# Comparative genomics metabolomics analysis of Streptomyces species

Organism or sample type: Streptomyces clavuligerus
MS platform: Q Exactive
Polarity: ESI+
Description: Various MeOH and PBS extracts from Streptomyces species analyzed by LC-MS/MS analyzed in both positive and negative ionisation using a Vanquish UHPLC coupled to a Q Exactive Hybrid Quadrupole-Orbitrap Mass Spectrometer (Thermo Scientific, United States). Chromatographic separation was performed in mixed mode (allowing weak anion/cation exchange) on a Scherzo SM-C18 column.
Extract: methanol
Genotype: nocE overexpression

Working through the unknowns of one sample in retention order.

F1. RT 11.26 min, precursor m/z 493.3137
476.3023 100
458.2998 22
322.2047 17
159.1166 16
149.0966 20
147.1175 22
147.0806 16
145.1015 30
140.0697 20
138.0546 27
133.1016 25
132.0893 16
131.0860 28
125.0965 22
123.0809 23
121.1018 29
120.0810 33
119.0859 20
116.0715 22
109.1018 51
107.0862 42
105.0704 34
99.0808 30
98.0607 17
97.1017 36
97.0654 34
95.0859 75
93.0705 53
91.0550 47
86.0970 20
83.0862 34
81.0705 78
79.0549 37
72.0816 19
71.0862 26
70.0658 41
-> Fragments with one fitting formula: 159.1166 C12H15+, 149.0966 C10H13O+, 147.1175 C11H15+, 145.1015 C11H13+, 133.1016 C10H13+, 131.0860 C10H11+, 125.0965 C8H13O+, 123.0809 C8H11O+, 121.1018 C9H13+, 120.0810 C8H10N+, 119.0859 C9H11+, 109.1018 C8H13+, 107.0862 C8H11+, 105.0704 C8H9+, 99.0808 C6H11O+, 98.0607 C5H8NO+, 97.1017 C7H13+, 97.0654 C6H9O+, 95.0859 C7H11+, 93.0705 C7H9+, 91.0550 C7H7+, 86.0970 C5H12N+, 83.0862 C6H11+, 81.0705 C6H9+, 79.0549 C6H7+, 71.0862 C5H11+, 70.0658 C4H8N+.

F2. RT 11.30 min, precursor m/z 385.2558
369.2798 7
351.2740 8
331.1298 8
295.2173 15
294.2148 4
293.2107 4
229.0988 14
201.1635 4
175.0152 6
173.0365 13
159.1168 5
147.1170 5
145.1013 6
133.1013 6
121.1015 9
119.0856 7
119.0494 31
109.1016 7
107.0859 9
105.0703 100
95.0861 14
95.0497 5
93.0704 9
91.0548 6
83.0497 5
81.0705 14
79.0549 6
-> Formula candidates: C25H37OS+ (score 0.35, explains 69%). Fragments with one fitting formula: 147.1170 C11H15+, 145.1013 C11H13+, 133.1013 C10H13+, 121.1015 C9H13+, 119.0856 C9H11+, 109.1016 C8H13+, 107.0859 C8H11+, 105.0703 C8H9+, 95.0861 C7H11+, 95.0497 C6H7O+, 93.0704 C7H9+, 91.0548 C7H7+, 81.0705 C6H9+, 79.0549 C6H7+.

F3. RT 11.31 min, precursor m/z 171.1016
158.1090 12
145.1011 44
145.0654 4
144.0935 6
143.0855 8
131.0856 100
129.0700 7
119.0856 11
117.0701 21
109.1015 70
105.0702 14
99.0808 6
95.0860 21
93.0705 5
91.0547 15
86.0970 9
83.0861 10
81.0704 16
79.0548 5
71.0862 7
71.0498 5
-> Likely formula C9H14O3 ([M+H]+, ion C9H15O3+).

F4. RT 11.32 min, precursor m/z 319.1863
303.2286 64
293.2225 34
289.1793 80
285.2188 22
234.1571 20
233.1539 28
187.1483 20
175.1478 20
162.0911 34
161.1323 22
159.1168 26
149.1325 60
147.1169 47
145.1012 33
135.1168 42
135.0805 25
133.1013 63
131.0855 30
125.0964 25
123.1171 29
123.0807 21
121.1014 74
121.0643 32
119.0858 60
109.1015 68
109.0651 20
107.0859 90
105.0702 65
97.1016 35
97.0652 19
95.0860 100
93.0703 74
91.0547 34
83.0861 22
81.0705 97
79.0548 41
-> Formula candidates: C14H27N2O6+ (score 0.40, explains 85%). Fragments with one fitting formula: 161.1323 C12H17+, 149.1325 C11H17+, 147.1169 C11H15+, 135.1168 C10H15+, 135.0805 C9H11O+, 133.1013 C10H13+, 125.0964 C8H13O+, 123.1171 C9H15+, 123.0807 C8H11O+, 121.1014 C9H13+, 119.0858 C9H11+, 109.1015 C8H13+, 109.0651 C7H9O+, 107.0859 C8H11+, 105.0702 C8H9+, 97.1016 C7H13+, 97.0652 C6H9O+, 95.0860 C7H11+, 93.0703 C7H9+, 91.0547 C7H7+, 83.0861 C6H11+, 81.0705 C6H9+, 79.0548 C6H7+.

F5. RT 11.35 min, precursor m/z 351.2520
335.2198 31
317.2118 23 C20H29O3+
303.1948 19 C19H27O3+
261.2212 95 C18H29O+
253.2720 39
243.2107 51 C18H27+
210.1852 49
194.1175 45
177.1634 21 C13H21+
173.1324 23 C13H17+
159.1167 21 C12H15+
149.1326 22 C11H17+
147.1170 22 C11H15+
145.1012 38 C11H13+
138.0550 52
135.1169 38 C10H15+
133.1013 31 C10H13+
131.0856 37 C10H11+
123.1169 18 C9H15+
121.1014 62 C9H13+
119.0857 29 C9H11+
112.1124 33
111.0808 18 C7H11O+
109.1015 52 C8H13+
107.0859 58 C8H11+
105.0703 35 C8H9+
99.0809 19 C6H11O+
97.1017 27 C7H13+
95.0860 98 C7H11+
93.0704 73 C7H9+
91.0547 36 C7H7+
85.0653 18 C5H9O+
83.0861 36 C6H11+
81.0705 100 C6H9+
79.0549 55 C6H7+
71.0862 27 C5H11+
-> Tentatively the lipid FA 18:3 ester of lactic acid (C21H34O4, [M+H]+). Confidence 0.53.

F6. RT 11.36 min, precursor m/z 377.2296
377.2303 100 C20H34NaO5+ (precursor)
359.2628 6
359.2196 4 C20H32NaO4+
341.2490 3
336.2207 7
336.1580 10
317.2086 9 C18H30NaO3+
299.1983 4 C18H28NaO2+
293.2118 5 C18H29O3+
275.2007 3 C18H27O2+
264.1569 3
183.1493 13
165.1389 4
164.0344 4
159.1170 4 C12H15+
149.0960 3 C10H13O+
148.0005 8
147.1170 3 C11H15+
145.1014 4 C11H13+
144.0446 4
135.1171 4 C10H15+
135.0808 3 C9H11O+
133.1012 5 C10H13+
131.0856 5 C10H11+
121.1013 5 C9H13+
119.0858 6 C9H11+
109.1016 4 C8H13+
107.0860 7 C8H11+
105.0704 5 C8H9+
95.0860 10 C7H11+
95.0497 6 C6H7O+
93.0703 9 C7H9+
91.0548 4 C7H7+
83.0863 3 C6H11+
81.0705 12 C6H9+
79.0549 6 C6H7+
-> Tentative composition C20H34NaO5+. Confidence 0.86.

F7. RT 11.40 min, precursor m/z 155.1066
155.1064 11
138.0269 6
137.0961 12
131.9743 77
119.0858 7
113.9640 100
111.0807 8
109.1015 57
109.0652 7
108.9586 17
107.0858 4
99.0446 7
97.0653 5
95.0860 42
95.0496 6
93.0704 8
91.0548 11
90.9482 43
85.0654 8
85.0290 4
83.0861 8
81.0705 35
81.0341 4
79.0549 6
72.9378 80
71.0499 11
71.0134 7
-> Likely formula C9H14O2 ([M+H]+, ion C9H15O2+). Some main peaks are unassigned, so the spectrum may be mixed.

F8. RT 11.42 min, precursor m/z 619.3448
619.3441 100 C32H52NaO10+ (precursor)
601.3329 17
583.3983 1
583.3209 1
571.3225 1
389.1570 18 C19H26NaO7+
359.1467 2 C18H24NaO6+
277.2156 1 C18H29O2+
159.1170 1 C12H15+
157.1013 1 C12H13+
151.1119 1 C10H15O+
149.0963 1 C10H13O+
147.1169 1 C11H15+
145.1014 1 C11H13+
143.0860 1 C11H11+
133.1010 2 C10H13+
131.0857 2 C10H11+
125.0961 1 C8H13O+
121.1016 1 C9H13+
119.0859 1 C9H11+
109.1015 1 C8H13+
107.0859 2 C8H11+
105.0702 1 C8H9+
97.1018 1 C7H13+
95.0861 2 C7H11+
93.0704 2 C7H9+
91.0548 1 C7H7+
86.0969 1
83.0861 1 C6H11+
81.0705 2 C6H9+
81.0341 1 C5H5O+
79.0549 2 C6H7+
-> Tentative composition C32H52NaO10+. Confidence 0.83.

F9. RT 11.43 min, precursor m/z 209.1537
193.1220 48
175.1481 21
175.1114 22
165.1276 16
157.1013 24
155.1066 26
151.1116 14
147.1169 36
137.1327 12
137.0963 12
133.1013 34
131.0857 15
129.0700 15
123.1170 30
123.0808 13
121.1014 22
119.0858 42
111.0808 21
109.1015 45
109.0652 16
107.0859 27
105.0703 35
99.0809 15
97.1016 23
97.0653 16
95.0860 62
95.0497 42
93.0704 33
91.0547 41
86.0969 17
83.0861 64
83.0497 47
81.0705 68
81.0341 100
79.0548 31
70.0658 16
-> Fragments with one fitting formula: 165.1276 C11H17O+, 155.1066 C9H15O2+, 151.1116 C10H15O+, 147.1169 C11H15+, 137.1327 C10H17+, 137.0963 C9H13O+, 133.1013 C10H13+, 123.1170 C9H15+, 123.0808 C8H11O+, 121.1014 C9H13+, 119.0858 C9H11+, 111.0808 C7H11O+, 109.1015 C8H13+, 109.0652 C7H9O+, 107.0859 C8H11+, 105.0703 C8H9+, 99.0809 C6H11O+, 97.1016 C7H13+, 97.0653 C6H9O+, 95.0860 C7H11+, 95.0497 C6H7O+, 93.0704 C7H9+, 91.0547 C7H7+, 86.0969 C5H12N+, 83.0861 C6H11+, 83.0497 C5H7O+, 81.0705 C6H9+, 81.0341 C5H5O+, 79.0548 C6H7+.

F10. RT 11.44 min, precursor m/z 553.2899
553.2904 81 C31H41N2O7+ (precursor)
535.2742 91
517.3469 21
517.2661 27
511.2826 26 C29H39N2O6+
499.3412 20
493.2689 20 C29H37N2O5+
475.2581 25 C29H35N2O4+
293.2114 22 C18H29O3+
183.0763 71 C8H11N2O3+
181.0977 25 C9H13N2O2+
164.0702 45 C9H10NO2+
147.1168 24 C11H15+
145.1011 21 C11H13+
140.0703 22 C7H10NO2+
139.0865 100 C7H11N2O+
133.1017 24 C10H13+
131.0855 18 C10H11+
123.0807 25 C8H11O+
122.0603 48 C7H8NO+
121.1015 29 C9H13+
119.0860 34 C9H11+
109.1016 43 C8H13+
107.0861 35 C8H11+
105.0703 34 C8H9+
99.0808 24 C6H11O+
97.1016 19 C7H13+
97.0764 26 C5H9N2+
95.0861 57 C7H11+
93.0704 54 C7H9+
91.0548 32 C7H7+
83.0861 23 C6H11+
81.0704 57 C6H9+
79.0549 37 C6H7+
71.0861 21 C5H11+
70.0658 26 C4H8N+
-> Tentative composition C31H41N2O7+. Confidence 0.88.

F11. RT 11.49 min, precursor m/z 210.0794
193.1220 52
175.1114 24
169.1008 11
165.1270 11
157.1012 23
151.1117 11
149.0961 10
147.1168 30
137.0961 8
133.1013 25
131.0857 15
129.0699 14
123.1170 18
123.0807 9
121.1013 17
119.0857 29
111.0807 15 C7H11O+
109.1016 23
109.0651 10 C7H9O+
107.0859 19
105.0703 31
105.0340 11 C7H5O+
99.0809 8 C6H11O+
97.1016 18 C7H13+
97.0653 11 C6H9O+
95.0860 38 C7H11+
95.0496 39 C6H7O+
93.0704 24 C7H9+
91.0547 35 C7H7+
86.0970 13 C5H12N+
83.0861 47 C6H11+
83.0497 43 C5H7O+
81.0704 51 C6H9+
81.0341 100 C5H5O+
79.0548 25 C6H7+
70.0658 12 C4H8N+
-> Tentatively 3[N-Morpholino]propane sulfonic acid, O=S(=O)(O)CCCN1CCOCC1 or a related isomer (C7H15NO4S, [M+H]+). A better scan would help confirm this. Confidence 0.64.
Possible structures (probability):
- 3[N-Morpholino]propane sulfonic acid, O=S(=O)(O)CCCN1CCOCC1 as [M+H]+ (0.21)
- 3-[bis(2-hydroxyethyl)amino]propane-1-sulfonic acid, O=S(=O)(O)CCCN(CCO)CCO as [M+H-H2O]+ (0.06)
- none of these (0.73)

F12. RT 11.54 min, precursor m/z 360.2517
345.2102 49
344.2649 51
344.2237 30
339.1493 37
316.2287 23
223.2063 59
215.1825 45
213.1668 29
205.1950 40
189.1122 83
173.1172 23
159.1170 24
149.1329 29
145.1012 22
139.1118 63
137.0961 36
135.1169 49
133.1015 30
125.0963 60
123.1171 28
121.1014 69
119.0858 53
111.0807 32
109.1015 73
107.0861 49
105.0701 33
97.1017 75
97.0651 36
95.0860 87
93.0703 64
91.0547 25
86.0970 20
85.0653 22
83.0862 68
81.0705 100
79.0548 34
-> Fragments with one fitting formula: 173.1172 C9H17O3+, 159.1170 C12H15+, 149.1329 C11H17+, 145.1012 C11H13+, 139.1118 C9H15O+, 137.0961 C9H13O+, 135.1169 C10H15+, 133.1015 C10H13+, 125.0963 C8H13O+, 123.1171 C9H15+, 121.1014 C9H13+, 119.0858 C9H11+, 111.0807 C7H11O+, 109.1015 C8H13+, 107.0861 C8H11+, 105.0701 C8H9+, 97.1017 C7H13+, 97.0651 C6H9O+, 95.0860 C7H11+, 93.0703 C7H9+, 91.0547 C7H7+, 86.0970 C5H12N+, 85.0653 C5H9O+, 83.0862 C6H11+, 81.0705 C6H9+, 79.0548 C6H7+.

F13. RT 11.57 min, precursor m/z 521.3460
503.3442 94
485.3287 62 C30H45O5+
475.3448 38
467.3188 35
333.2043 34
301.1523 38
300.1480 45
277.2160 59 C18H29O2+
275.2009 38 C18H27O2+
227.1273 48 C12H19O4+
163.1117 27 C11H15O+
159.1167 31 C12H15+
151.1121 32 C10H15O+
149.0964 31 C10H13O+
147.1170 29 C11H15+
145.1013 36 C11H13+
135.1165 32 C10H15+
133.1012 53 C10H13+
131.0856 39 C10H11+
125.0962 82 C8H13O+
121.1014 44 C9H13+
119.0857 61 C9H11+
117.0703 33 C9H9+
109.1016 89 C8H13+
107.0859 76 C8H11+
105.0702 53 C8H9+
99.0811 35 C6H11O+
97.1017 92 C7H13+
95.0860 79 C7H11+
93.0704 91 C7H9+
91.0547 60 C7H7+
84.9603 33
83.0862 61 C6H11+
81.0705 100 C6H9+
79.0548 73 C6H7+
71.0862 42 C5H11+
-> Tentative composition C30H49O7+. A better scan would help confirm this. Confidence 0.84.

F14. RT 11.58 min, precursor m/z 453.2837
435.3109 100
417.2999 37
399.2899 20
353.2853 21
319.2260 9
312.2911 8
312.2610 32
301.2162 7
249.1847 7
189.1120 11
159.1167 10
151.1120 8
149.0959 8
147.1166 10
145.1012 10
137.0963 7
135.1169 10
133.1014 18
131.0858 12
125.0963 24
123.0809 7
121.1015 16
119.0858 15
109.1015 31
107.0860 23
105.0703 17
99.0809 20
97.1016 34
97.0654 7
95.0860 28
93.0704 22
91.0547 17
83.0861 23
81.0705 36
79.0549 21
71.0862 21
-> Fragments with one fitting formula: 159.1167 C12H15+, 151.1120 C10H15O+, 147.1166 C11H15+, 145.1012 C11H13+, 137.0963 C9H13O+, 135.1169 C10H15+, 133.1014 C10H13+, 131.0858 C10H11+, 125.0963 C8H13O+, 123.0809 C8H11O+, 121.1015 C9H13+, 119.0858 C9H11+, 109.1015 C8H13+, 107.0860 C8H11+, 105.0703 C8H9+, 99.0809 C6H11O+, 97.1016 C7H13+, 97.0654 C6H9O+, 95.0860 C7H11+, 93.0704 C7H9+, 91.0547 C7H7+, 83.0861 C6H11+, 81.0705 C6H9+, 79.0549 C6H7+, 71.0862 C5H11+.

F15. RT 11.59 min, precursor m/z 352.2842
335.2807 37
317.2690 9
261.2213 87 C18H29O+
243.2106 38 C18H27+
187.1481 15 C14H19+
177.1637 11 C13H21+
173.1325 22 C13H17+
171.0803 10 C12H11O+
163.1481 23 C12H19+
161.1326 15 C12H17+
159.1169 19 C12H15+
149.1325 31 C11H17+
147.1168 16 C11H15+
145.1012 21 C11H13+
137.1325 9 C10H17+
135.1169 35 C10H15+
133.1013 16 C10H13+
131.0856 28 C10H11+
123.1170 19 C9H15+
121.1013 44 C9H13+
119.0858 18 C9H11+
119.0493 13 C8H7O+
117.0701 11 C9H9+
109.1015 43 C8H13+
107.0859 45 C8H11+
105.0703 21 C8H9+
100.0398 15 C4H6NO2+
99.0808 10 C6H11O+
97.1016 9 C7H13+
95.0860 90 C7H11+
93.0704 65 C7H9+
91.0547 20 C7H7+
83.0861 16 C6H11+
81.0705 100 C6H9+
79.0549 42 C6H7+
71.0863 8 C5H11+
-> Composition C21H38NO3+; not identified further. Confidence 0.98.

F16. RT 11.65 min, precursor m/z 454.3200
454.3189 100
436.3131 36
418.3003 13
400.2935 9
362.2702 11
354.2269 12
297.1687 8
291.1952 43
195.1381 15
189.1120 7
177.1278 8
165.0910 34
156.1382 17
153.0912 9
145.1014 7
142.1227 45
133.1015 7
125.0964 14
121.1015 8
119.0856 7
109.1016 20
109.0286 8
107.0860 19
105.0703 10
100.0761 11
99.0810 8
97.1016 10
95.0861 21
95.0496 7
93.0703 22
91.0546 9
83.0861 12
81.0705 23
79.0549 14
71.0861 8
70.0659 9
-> Neutral losses: 2 H2O to 418.3003. Fragments with one fitting formula: 156.1382 C9H18NO+, 145.1014 C11H13+, 142.1227 C8H16NO+, 133.1015 C10H13+, 125.0964 C8H13O+, 121.1015 C9H13+, 119.0856 C9H11+, 109.1016 C8H13+, 109.0286 C6H5O2+, 107.0860 C8H11+, 105.0703 C8H9+, 100.0761 C5H10NO+, 99.0810 C6H11O+, 97.1016 C7H13+, 95.0861 C7H11+, 95.0496 C6H7O+, 93.0703 C7H9+, 91.0546 C7H7+, 83.0861 C6H11+, 81.0705 C6H9+, 79.0549 C6H7+, 71.0861 C5H11+, 70.0659 C4H8N+.
